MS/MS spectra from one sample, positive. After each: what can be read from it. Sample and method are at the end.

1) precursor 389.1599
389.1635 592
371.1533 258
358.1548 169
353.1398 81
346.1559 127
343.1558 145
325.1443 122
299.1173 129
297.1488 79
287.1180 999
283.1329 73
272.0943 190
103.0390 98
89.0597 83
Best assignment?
Neutral losses: CH2O2 + H2O to 325.1443. By mass alone: 103.0390 C4H7O3+, 89.0597 C4H9O2+. Candidate ion formulas, none certain: C22H21N4O3+ 0.14. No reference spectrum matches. tR 5.1 min.

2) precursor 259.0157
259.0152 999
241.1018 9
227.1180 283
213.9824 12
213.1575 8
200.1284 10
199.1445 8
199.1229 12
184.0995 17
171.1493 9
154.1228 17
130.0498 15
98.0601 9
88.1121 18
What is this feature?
No formula scored well. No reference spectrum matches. tR 4.5 min.

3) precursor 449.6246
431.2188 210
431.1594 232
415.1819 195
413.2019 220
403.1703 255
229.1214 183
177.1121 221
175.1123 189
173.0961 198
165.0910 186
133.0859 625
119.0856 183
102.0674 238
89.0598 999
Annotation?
By mass alone: 165.0910 C10H13O2+, 119.0856 C9H11+, 89.0598 C4H9O2+. Commonly read as 89.0598 (polyethylene glycol unit), though other structures fit. No formula scored well. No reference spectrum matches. tR 6.0 min.

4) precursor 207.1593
189.1273 197
189.0901 95
161.1325 82
161.0960 146
149.0963 186
147.1168 111
147.0441 119
133.0860 127
123.0805 104 C8H11O+
119.0856 107 C9H11+
107.0856 89 C8H11+
105.0699 124 C8H9+
101.0961 135 C6H13O+
89.0598 999 C4H9O2+
What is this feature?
[M+H]+ of C10H22O4; a weak lead is Triethylene glycol monobutyl ether, CCCCOCCOCCOCCO or something close to it. Likely class: Organooxygen compounds. tR 5.3 min.

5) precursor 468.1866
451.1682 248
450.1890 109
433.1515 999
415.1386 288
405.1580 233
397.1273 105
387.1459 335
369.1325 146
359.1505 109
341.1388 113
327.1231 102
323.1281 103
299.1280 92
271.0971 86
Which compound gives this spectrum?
Ion C22H30NO10+, likely [M+NH4]+ of C22H26O10; structure open. tR 4.2 min.

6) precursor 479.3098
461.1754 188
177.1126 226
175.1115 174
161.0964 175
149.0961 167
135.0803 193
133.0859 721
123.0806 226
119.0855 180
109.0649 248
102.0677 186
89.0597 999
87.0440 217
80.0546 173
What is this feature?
By mass alone: 149.0961 C10H13O+, 123.0806 C8H11O+, 119.0855 C9H11+, 109.0649 C7H9O+, 89.0597 C4H9O2+, 87.0440 C4H7O2+. Commonly read as 89.0597 (polyethylene glycol unit), though other structures fit. Candidate ion formulas, none certain: C24H44N2NaO6+ 0.13. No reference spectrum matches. tR 6.2 min.

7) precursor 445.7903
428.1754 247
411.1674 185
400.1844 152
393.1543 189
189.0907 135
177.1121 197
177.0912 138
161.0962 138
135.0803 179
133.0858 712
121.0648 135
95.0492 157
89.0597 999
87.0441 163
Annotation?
By mass alone: 121.0648 C8H9O+, 95.0492 C6H7O+, 89.0597 C4H9O2+, 87.0441 C4H7O2+. Commonly read as 89.0597 (polyethylene glycol unit), though other structures fit. No formula scored well. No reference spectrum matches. tR 5.3 min.

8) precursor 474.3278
457.3024 117
457.1916 100
439.1512 156
433.1850 116
177.1123 121 C8H17O4+
175.1337 163 C9H19O3+
173.0956 127 C12H13O+
149.0964 112 C10H13O+
133.0860 479
131.1067 292 C7H15O2+
109.0648 107 C7H9O+
107.0854 115 C8H11+
89.0598 999 C4H9O2+
87.0806 169 C5H11O+
Best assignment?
Ion C21H48NO10+, likely [M+NH4]+ of C21H44O10; structure open. Likely class: Organooxygen compounds. tR 5.8 min.

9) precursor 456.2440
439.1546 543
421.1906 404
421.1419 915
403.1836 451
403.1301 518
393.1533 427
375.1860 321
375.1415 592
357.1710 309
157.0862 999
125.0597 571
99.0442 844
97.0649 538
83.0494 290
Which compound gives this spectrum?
Ion C19H38NO11+, likely [M+NH4]+ of C19H34O11; structure open. tR 5.4 min.

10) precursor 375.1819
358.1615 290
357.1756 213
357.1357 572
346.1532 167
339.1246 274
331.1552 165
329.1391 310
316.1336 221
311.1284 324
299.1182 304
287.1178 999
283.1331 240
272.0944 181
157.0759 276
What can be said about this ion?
Neutral losses: C2H6O to 329.1391. By mass alone: 157.0759 C10H9N2+. No formula scored well. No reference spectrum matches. tR 5.0 min.

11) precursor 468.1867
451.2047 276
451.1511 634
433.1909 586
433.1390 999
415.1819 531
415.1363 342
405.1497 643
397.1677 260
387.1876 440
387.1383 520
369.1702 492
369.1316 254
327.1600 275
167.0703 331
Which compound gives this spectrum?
Ion C22H30NO10+, likely [M+NH4]+ of C22H26O10; structure open. tR 5.5 min.

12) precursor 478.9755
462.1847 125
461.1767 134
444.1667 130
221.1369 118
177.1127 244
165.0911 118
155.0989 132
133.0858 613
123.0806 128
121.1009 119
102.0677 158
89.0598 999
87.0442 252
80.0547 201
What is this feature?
By mass alone: 165.0911 C10H13O2+, 123.0806 C8H11O+, 89.0598 C4H9O2+, 87.0442 C4H7O2+. Commonly read as 89.0598 (polyethylene glycol unit), though other structures fit. No formula scored well. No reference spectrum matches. tR 6.2 min.

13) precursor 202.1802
202.1801 999 C11H24NO2+ (precursor)
142.1591 419 C9H20N+
90.0550 249 C3H8NO2+
What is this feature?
Ion C11H24NO2+, likely [M+H]+ of C11H23NO2; structure open. Likely class: Carboxylic acids and derivatives. tR 5.2 min.

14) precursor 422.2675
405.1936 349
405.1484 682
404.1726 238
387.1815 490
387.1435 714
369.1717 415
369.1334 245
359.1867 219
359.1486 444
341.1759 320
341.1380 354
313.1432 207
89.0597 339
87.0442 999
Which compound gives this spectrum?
By mass alone: 89.0597 C4H9O2+, 87.0442 C4H7O2+. Commonly read as 89.0597 (polyethylene glycol unit), though other structures fit. No formula scored well. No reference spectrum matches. tR 5.8 min.

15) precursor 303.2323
303.2321 999 C20H31O2+ (precursor)
285.2205 21 C20H29O+
285.1225 57
285.0861 30
271.1445 26
257.1263 19
137.0599 23 C8H9O2+
135.1167 55 C10H15+
133.1010 35
121.1012 19
114.0550 21
113.0596 31 C6H9O2+
111.0804 45 C7H11O+
95.0856 21 C7H11+
What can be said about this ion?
The ion is C20H31O2+. tR 4.8 min.
Possible structures for C20H30O2 [M+H]+ (probability): Mibolerone, CC1CC2=CC(=O)CCC2C2CCC3(C)C(CCC3(C)O)C12 (0.29); not listed (0.71)

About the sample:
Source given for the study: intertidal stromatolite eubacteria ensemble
Acquired on: Q Exactive
Method: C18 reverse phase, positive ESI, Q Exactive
Material: pool water (dissolved organic matter)
Site: S4
Setting: stromatolite barrage pool
Data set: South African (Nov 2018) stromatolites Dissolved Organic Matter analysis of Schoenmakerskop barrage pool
